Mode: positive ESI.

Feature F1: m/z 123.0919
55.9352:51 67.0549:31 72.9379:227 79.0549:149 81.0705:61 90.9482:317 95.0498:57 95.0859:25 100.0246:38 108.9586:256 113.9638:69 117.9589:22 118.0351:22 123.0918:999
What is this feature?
Ion formula probably C7H11N2+. This spectrum alone may not be enough to confirm it. RT = 12.6 min

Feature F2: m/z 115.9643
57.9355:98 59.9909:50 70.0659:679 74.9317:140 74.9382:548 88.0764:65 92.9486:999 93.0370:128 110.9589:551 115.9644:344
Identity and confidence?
Reads as inorganic or metal-containing ion. RT = 12.6 min

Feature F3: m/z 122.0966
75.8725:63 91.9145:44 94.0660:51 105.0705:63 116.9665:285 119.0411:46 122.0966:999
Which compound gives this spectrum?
Ion formula probably C8H12N+. A better scan would help confirm this. RT = 12.6 min

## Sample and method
Mass spectrometer: Q Exactive
Run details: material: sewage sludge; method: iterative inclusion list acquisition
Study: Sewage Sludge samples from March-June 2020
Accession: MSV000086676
